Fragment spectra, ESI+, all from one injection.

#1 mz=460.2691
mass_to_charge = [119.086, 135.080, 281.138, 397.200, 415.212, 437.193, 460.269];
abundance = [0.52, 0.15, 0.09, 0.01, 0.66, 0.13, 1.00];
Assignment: Tentative composition C26H38NO6+. Confidence 0.59. RT 35 s.
Peak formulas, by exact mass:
- 460.269 C26H38NO6+ precursor
- 415.212 C24H31O6+
- 281.138 C15H21O5+
- 135.080 C9H11O+
- 119.086 C9H11+

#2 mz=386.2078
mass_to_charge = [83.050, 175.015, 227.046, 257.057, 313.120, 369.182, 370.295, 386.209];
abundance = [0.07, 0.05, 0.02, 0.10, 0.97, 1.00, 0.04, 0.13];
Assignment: Tentative composition C19H33NO5P+. Confidence 0.57. RT 50 s.
Peak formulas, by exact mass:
- 386.209 C19H33NO5P+ precursor
- 369.182 C19H30O5P+
- 313.120 C15H22O5P+
- 257.057 C11H14O5P+
- 175.015 C6H8O4P+
- 83.050 C5H7O+

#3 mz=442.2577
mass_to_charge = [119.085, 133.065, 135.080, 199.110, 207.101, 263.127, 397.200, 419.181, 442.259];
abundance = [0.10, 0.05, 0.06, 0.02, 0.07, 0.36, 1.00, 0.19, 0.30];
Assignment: Tentative composition C26H36NO5+. Possibly formed in the source. Confidence 0.84. RT 69 s.
Peak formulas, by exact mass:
- 442.259 C26H36NO5+ precursor
- 397.200 C24H29O5+
- 263.127 C15H19O4+
- 207.101 C12H15O3+
- 135.080 C9H11O+
- 133.065 C9H9O+
- 119.085 C9H11+

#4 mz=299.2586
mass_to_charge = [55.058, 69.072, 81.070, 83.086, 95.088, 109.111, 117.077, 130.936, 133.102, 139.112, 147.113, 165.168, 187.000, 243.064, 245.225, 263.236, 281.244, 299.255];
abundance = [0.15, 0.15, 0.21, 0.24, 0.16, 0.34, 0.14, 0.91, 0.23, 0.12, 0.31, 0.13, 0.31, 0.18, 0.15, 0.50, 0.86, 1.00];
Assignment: Fragments with one fitting formula: 83.086 C6H11+, 81.070 C6H9+. No formula scored well. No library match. RT 70 s.

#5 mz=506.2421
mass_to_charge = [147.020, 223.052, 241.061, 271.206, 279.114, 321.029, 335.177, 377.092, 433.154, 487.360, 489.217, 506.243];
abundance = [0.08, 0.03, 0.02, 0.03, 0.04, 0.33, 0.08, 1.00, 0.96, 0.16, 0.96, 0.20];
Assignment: Likely formula C23H38O7P2 ([M+NH4]+, ion C23H42NO7P2+). Confidence 0.81. RT 124 s.
Chance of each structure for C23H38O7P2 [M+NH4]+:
- CC(C)(C)c1cc(C(C)(C)C)c(OP2OCC3(CO2)COP(=O)(O)OC3)c(C(C)(C)C)c1 (in silico), p=0.18
- not listed, p=0.82
Peak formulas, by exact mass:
- 506.243 C23H42NO7P2+ precursor
- 489.217 C23H39O7P2+
- 433.154 C19H31O7P2+
- 377.092 C15H23O7P2+
- 321.029 C11H15O7P2+
- 147.020 C5H8O3P+

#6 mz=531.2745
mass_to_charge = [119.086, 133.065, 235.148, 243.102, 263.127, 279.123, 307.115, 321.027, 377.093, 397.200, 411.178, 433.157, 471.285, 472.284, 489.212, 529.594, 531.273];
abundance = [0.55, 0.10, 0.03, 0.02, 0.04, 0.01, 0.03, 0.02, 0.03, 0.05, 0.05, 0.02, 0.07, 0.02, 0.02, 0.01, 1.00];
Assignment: Tentative composition C33H39O6+. Another ion of the same compound would help confirm this. Confidence 0.65. RT 125 s.
Peak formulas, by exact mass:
- 531.273 C33H39O6+ precursor
- 411.178 C24H27O6+
- 397.200 C24H29O5+
- 263.127 C15H19O4+
- 235.148 C18H19+
- 133.065 C9H9O+
- 119.086 C9H11+

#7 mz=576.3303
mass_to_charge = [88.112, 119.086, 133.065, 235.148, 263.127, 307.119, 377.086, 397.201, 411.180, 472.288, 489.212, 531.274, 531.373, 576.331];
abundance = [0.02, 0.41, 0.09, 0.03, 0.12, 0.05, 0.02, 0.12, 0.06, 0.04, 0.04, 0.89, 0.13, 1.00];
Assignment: Mass differences fit C2H7N to 531.274. Fragments with one fitting formula: 119.086 C9H11+. Tentative formulas, best first: C35H46NO6+ (79% of fragment height). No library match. RT 135 s.

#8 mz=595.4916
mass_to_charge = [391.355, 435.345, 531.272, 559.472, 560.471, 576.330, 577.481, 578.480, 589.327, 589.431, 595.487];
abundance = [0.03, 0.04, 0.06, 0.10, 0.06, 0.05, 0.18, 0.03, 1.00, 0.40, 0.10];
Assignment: Tentative composition C36H67O6+. This scan alone may not settle the call. Some main peaks are unassigned, so the spectrum may be mixed. RT 135 s.

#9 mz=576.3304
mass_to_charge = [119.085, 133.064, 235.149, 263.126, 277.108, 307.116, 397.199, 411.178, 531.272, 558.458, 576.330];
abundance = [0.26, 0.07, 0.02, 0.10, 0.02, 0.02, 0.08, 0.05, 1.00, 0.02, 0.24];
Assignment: Mass differences fit C2H7N to 531.272. Fragments with one fitting formula: 119.085 C9H11+. Tentative formulas, best first: C35H46NO6+ (90% of fragment height); C28H51NO9P+ (96% of fragment height). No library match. RT 157 s.

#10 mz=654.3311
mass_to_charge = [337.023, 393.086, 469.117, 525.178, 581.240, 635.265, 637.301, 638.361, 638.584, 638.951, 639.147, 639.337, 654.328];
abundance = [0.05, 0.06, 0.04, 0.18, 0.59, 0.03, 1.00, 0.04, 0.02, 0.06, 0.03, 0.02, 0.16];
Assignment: [M+NH4]+ of C33H50O8P2; best candidate, uncertain: CC(C)(C)c1ccc(OP2(=O)OCC3(CO2)COP(=O)(Oc2ccc(C(C)(C)C)cc2C(C)(C)C)OC3)c(C(C)(C)C)c1. Confidence 0.63. RT 164 s.
Chance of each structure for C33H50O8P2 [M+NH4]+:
- CC(C)(C)c1ccc(OP2(=O)OCC3(CO2)COP(=O)(Oc2ccc(C(C)(C)C)cc2C(C)(C)C)OC3)c(C(C)(C)C)c1, p=0.63
- not listed, p=0.37
Peak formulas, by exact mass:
- 654.328 C33H54NO8P2+ precursor
- 637.301 C33H51O8P2+
- 581.240 C29H43O8P2+
- 525.178 C25H35O8P2+
- 393.086 C15H23O8P2+
- 337.023 C11H15O8P2+

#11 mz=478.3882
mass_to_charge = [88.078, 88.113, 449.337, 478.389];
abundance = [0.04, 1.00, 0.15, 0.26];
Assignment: Tentative composition C29H52NO4+. Confidence 0.59. RT 172 s.
Peak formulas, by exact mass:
- 478.389 C29H52NO4+ precursor
- 88.113 C5H14N+

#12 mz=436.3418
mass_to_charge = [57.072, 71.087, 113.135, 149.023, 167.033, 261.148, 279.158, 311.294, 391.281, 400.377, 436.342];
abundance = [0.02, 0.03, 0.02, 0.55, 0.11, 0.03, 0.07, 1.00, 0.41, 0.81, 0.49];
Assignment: Tentatively Diisononyl phthalate, CC(C)CCCCCCOC(=O)c1ccccc1C(=O)OCCCCCCC(C)C or a related isomer (C26H42O4, [M+NH4]+). Class: Benzene and substituted derivatives. Confidence 0.56. RT 180 s.
Chance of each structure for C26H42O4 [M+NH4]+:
- Diisononyl phthalate, CC(C)CCCCCCOC(=O)c1ccccc1C(=O)OCCCCCCC(C)C, p=0.23
- Dinonyl phthalate, CCCCCCCCCOC(=O)c1ccccc1C(=O)OCCCCCCCCC, p=0.08
- Octyl decyl phthalate, CCCCCCCCCCOC(=O)c1ccccc1C(=O)OCCCCCCCC, p=0.07
- 2-(11-methylheptadecoxycarbonyl)benzoic acid, CCCCCCC(C)CCCCCCCCCCOC(=O)c1ccccc1C(=O)O, p=0.04
- 2-octadecoxycarbonylbenzoic acid, CCCCCCCCCCCCCCCCCCOC(=O)c1ccccc1C(=O)O, p=0.04
- not listed, p=0.54
Peak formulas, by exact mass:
- 436.342 C26H46NO4+ precursor
- 311.294 C20H39O2+
- 279.158 C16H23O4+
- 167.033 C8H7O4+
- 149.023 C8H5O3+

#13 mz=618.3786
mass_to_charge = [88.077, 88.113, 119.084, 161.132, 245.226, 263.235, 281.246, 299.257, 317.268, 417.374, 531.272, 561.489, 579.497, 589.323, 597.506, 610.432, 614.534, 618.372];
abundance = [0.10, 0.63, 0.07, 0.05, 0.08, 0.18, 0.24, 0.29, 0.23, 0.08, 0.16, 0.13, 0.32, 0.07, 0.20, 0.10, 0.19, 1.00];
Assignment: Fragments with one fitting formula: 161.132 C12H17+, 88.113 C5H14N+. No formula scored well. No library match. RT 181 s.

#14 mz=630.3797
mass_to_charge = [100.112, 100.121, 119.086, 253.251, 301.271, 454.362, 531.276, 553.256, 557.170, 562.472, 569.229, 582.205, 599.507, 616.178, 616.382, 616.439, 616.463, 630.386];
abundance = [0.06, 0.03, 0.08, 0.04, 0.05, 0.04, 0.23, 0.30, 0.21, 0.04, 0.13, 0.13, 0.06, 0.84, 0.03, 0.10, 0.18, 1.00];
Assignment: Fragments with one fitting formula: 119.086 C9H11+, 100.112 C6H14N+. No formula scored well. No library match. RT 184 s.

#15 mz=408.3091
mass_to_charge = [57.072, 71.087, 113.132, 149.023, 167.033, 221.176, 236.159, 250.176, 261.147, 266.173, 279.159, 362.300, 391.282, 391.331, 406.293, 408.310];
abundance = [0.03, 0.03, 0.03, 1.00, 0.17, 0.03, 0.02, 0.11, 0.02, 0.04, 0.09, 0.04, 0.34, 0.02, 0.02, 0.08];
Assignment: Likely formula C24H38O4 ([M+NH4]+, ion C24H42NO4+). Class: Benzene and substituted derivatives. Confidence 0.87. RT 185 s.
Chance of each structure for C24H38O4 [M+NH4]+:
- Bis(2-ethylhexyl) terephthalate, CCCCC(CC)COC(=O)c1ccc(C(=O)OCC(CC)CCCC)cc1, p=0.30
- bis(2-ethylhexyl) benzene-1,3-dicarboxylate, CCCCC(CC)COC(=O)c1cccc(C(=O)OCC(CC)CCCC)c1, p=0.09
- dioctyl benzene-1,4-dicarboxylate, CCCCCCCCOC(=O)c1ccc(C(=O)OCCCCCCCC)cc1, p=0.06
- bis(6-methylheptyl) benzene-1,3-dicarboxylate, CC(C)CCCCCOC(=O)c1cccc(C(=O)OCCCCCC(C)C)c1, p=0.04
- dioctyl benzene-1,3-dicarboxylate, CCCCCCCCOC(=O)c1cccc(C(=O)OCCCCCCCC)c1, p=0.04
- not listed, p=0.47
Peak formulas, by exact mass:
- 408.310 C24H42NO4+ precursor
- 279.159 C16H23O4+
- 167.033 C8H7O4+
- 149.023 C8H5O3+

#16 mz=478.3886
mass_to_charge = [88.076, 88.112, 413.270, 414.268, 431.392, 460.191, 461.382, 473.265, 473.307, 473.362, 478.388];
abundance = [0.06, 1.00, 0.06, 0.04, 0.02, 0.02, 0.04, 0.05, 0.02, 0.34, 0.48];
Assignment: Tentative composition C29H52NO4+. This spectrum alone may not be enough to confirm it. Confidence 0.55. RT 186 s.
Peak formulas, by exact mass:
- 478.388 C29H52NO4+ precursor
- 88.112 C5H14N+
- 88.076 C4H10NO+

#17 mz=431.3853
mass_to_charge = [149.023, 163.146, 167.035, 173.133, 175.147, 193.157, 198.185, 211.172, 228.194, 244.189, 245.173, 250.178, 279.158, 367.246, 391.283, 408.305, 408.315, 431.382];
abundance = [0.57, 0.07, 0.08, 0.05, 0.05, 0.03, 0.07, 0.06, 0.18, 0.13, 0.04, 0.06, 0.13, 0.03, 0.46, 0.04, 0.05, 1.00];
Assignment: Fragments with one fitting formula: 173.133 C13H17+. No formula scored well. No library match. RT 201 s.

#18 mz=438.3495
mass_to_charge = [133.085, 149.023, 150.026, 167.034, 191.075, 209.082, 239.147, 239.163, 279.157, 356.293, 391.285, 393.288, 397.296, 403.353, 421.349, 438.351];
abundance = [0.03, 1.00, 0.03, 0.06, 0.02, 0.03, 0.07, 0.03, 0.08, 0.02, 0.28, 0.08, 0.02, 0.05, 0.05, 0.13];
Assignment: Tentative composition C26H46NO4+. The selected precursor is its M+2 isotope peak. Confidence 0.68. RT 204 s.

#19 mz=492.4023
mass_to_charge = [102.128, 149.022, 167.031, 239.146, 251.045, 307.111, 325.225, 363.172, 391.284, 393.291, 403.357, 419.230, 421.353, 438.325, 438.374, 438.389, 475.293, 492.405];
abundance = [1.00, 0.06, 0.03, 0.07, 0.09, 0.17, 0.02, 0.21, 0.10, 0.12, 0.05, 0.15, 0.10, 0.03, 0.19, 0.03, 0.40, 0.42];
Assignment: Tentative composition C30H54NO4+. This scan alone may not settle the call. Confidence 0.73. RT 204 s.
Peak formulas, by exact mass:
- 492.405 C30H54NO4+ precursor
- 438.374 C30H48NO+
- 421.353 C26H47NO3+•
- 403.357 C27H47O2+
- 391.284 C24H39O4+
- 102.128 C6H16N+

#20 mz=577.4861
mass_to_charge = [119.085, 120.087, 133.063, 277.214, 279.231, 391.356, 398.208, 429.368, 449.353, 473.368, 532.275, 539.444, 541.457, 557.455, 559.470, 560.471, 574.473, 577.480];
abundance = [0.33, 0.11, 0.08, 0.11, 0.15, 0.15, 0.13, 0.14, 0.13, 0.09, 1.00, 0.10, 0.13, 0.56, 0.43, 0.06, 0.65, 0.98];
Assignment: Tentative composition C36H65O5+. This scan alone may not settle the call. RT 210 s.

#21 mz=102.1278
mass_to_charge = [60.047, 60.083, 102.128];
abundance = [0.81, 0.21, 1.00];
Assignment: Tentative composition C6H16N+. RT 216 s.

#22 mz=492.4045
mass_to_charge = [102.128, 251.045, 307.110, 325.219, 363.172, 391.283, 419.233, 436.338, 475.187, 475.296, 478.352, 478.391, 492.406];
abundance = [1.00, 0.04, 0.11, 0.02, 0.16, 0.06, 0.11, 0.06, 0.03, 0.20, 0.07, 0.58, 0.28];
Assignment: Tentative composition C30H54NO4+. This scan alone may not settle the call. Confidence 0.78. RT 230 s.
Peak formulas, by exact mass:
- 492.406 C30H54NO4+ precursor
- 478.391 C29H52NO4+
- 391.283 C24H39O4+
- 102.128 C6H16N+

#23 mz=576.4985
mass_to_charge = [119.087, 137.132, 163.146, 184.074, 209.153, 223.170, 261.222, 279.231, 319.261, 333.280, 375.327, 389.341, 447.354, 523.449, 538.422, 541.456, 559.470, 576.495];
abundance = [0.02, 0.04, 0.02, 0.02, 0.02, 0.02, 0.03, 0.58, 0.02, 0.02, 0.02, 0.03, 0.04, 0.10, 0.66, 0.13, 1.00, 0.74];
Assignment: Tentative composition C36H66NO4+. Confidence 0.74. RT 231 s.
Chance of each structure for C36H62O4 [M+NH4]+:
- 13,14-dipentylhexacosa-9,11,15,17-tetraenedioic acid, CCCCCC(C=CC=CCCCCCCCC(=O)O)C(C=CC=CCCCCCCCC(=O)O)CCCCC, p=0.09
- FAHFA 18:2/18:2, CCCCCC=CCC=CCCCCCCCC(=O)OC(C=CCC=CCCCCC)CCCCCCC(=O)O, p=0.05
- not listed, p=0.86
Peak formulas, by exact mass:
- 576.495 C36H66NO4+ precursor
- 559.470 C36H63O4+
- 523.449 C36H59O2+
- 279.231 C18H31O2+

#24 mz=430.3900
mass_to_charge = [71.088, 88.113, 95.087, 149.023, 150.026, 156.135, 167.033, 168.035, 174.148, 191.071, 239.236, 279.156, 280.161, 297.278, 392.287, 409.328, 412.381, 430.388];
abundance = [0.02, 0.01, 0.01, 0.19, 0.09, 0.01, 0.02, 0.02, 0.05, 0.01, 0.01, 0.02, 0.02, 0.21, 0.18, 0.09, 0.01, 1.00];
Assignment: The ion is C25H52NO4+. Possibly formed in the source. RT 242 s.

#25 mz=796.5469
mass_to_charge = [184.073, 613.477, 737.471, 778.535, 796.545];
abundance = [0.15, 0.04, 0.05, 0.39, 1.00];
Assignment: Tentative composition C44H79NO9P+. Confidence 0.58. RT 260 s.
Peak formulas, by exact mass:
- 796.545 C44H79NO9P+ precursor
- 778.535 C44H77NO8P+
- 737.471 C41H70O9P+
- 184.073 C5H15NO4P+

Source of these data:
Run type: pooled QC
Title: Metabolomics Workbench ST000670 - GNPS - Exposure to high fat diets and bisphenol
